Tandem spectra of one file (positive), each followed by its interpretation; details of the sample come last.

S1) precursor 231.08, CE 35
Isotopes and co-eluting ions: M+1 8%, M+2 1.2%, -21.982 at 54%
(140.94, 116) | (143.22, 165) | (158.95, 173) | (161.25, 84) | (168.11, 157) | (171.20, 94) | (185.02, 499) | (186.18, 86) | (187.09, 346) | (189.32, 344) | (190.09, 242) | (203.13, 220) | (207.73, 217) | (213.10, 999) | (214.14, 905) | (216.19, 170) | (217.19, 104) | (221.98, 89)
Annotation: Best ion formula, uncertain: C14H15OS+. The call may need more than this one scan. Eluted at 11.3 min.

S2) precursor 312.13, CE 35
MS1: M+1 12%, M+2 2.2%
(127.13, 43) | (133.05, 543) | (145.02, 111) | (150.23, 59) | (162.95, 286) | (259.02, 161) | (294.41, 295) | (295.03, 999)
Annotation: Best ion formula, uncertain: C12H18N5O5+. The call may need more than this one scan. Eluted at 11.3 min.

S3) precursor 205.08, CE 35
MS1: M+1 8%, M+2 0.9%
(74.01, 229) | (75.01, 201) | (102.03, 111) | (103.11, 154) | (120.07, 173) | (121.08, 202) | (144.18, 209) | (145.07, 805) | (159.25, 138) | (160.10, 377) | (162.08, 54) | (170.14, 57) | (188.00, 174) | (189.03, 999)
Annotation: Best ion formula, uncertain: C7H13N2O5+. The call may need more than this one scan. Eluted at 11.3 min.

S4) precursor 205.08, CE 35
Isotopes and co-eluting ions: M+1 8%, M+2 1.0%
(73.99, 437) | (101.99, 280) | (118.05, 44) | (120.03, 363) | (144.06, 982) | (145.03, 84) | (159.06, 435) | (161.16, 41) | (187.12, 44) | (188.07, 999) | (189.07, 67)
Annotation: Best ion formula, uncertain: C7H13N2O5+. The call may need more than this one scan. Eluted at 11.3 min.

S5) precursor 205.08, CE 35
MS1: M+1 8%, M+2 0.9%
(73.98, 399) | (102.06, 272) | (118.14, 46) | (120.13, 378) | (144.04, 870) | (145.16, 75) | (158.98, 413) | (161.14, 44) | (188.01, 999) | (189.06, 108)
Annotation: Best ion formula, uncertain: C7H13N2O5+. The call may need more than this one scan. Eluted at 11.3 min.

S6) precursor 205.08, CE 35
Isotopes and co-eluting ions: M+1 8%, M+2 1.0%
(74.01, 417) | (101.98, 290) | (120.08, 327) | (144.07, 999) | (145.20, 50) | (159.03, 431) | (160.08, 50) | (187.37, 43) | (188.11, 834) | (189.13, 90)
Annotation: Best ion formula, uncertain: C7H13N2O5+. The call may need more than this one scan. Eluted at 11.3 min.

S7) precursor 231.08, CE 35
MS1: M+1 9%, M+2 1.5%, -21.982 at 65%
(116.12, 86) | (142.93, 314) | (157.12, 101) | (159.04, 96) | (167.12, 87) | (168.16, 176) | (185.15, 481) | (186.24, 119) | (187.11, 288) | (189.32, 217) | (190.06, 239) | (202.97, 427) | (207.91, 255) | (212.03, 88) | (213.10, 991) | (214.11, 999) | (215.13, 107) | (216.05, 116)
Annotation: Best ion formula, uncertain: C14H15OS+. The call may need more than this one scan. Eluted at 11.3 min.

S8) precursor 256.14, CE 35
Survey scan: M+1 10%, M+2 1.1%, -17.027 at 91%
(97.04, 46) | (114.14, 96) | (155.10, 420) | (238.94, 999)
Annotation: Best ion formula, uncertain: C9H22NO7+. The call may need more than this one scan. Eluted at 11.2 min.

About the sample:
Listed for the study as a whole: Medicago truncatula, blank sample
MS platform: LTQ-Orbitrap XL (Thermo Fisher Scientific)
Run details: organism: Medicago truncatula; tissue: shoot; cultivar: Jemalong A17; treatment: Unlabeled
Study: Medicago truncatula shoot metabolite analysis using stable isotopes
